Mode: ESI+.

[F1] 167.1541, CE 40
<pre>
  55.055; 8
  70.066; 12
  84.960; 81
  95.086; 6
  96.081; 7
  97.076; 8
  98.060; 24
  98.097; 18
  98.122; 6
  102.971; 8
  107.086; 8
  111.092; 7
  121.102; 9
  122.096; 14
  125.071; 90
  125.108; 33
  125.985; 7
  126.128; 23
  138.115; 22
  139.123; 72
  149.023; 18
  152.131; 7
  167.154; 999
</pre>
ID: Mass differences fit C2H4 to 139.123, C3H6 to 125.108, C2H7N to 122.096. Ion formula C10H19N2+; adduct and structure open. Retention 602 s.

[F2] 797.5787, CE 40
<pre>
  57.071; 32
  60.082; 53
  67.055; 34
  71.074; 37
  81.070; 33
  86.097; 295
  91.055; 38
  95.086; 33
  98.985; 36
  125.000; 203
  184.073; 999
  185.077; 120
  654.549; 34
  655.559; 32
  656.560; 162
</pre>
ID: Best ion formula, uncertain: C44H82N2O8P+. The spectrum may be mixed. Retention 599 s.

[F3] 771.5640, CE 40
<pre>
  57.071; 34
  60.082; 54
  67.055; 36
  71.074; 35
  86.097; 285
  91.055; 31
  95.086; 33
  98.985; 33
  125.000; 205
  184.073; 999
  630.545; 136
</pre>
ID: Best ion formula, uncertain: C42H80N2O8P+. The spectrum may be mixed. Retention 601 s.

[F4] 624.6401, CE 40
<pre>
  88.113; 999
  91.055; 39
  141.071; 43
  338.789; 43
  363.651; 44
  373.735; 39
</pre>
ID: By mass alone: 88.113 C5H14N+. Candidate ion formulas, none certain: C44H82N+, score 0.22. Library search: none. Retention 596 s.

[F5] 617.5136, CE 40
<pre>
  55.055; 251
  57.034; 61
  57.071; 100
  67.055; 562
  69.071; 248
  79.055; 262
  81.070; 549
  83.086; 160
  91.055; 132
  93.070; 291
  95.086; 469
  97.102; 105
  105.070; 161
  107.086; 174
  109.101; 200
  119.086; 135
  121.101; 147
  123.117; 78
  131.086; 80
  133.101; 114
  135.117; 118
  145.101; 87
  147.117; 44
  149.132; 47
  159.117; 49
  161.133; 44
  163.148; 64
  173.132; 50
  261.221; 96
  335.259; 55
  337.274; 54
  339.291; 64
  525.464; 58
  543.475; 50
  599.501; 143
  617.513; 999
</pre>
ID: Best ion formula, uncertain: C39H69O5+. Retention 596 s.

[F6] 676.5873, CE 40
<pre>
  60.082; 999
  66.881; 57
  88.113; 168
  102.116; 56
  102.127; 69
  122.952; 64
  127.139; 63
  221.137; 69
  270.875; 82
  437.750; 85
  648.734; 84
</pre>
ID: Best ion formula, uncertain: C42H78NO5+. Retention 600 s.

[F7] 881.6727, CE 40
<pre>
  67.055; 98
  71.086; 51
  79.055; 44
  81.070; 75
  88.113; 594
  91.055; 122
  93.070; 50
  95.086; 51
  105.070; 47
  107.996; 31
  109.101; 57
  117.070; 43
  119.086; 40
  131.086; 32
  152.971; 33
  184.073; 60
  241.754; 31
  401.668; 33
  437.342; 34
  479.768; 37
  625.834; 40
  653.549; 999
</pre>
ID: By mass alone: 109.101 C8H13+, 91.055 C7H7+, 88.113 C5H14N+, 81.070 C6H9+, 67.055 C5H7+. No confident formula. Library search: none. Retention 596 s.

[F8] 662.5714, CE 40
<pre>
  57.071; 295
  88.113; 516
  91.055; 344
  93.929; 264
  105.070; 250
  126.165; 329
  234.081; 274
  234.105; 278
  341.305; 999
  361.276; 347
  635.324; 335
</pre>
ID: Best ion formula, uncertain: C41H76NO5+. Class: Glycerolipids. Retention 598 s.

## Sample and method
Species: Mus musculus
MS platform: Thermo Q Exactive Plus Orbitrap
Run details: time: 2 weeks post-surgery; method: positive ion mode, reversed phase C18; material: heart; genotype: Fgf21 floxed control (wild type); treatment: sham surgery (control)
Study: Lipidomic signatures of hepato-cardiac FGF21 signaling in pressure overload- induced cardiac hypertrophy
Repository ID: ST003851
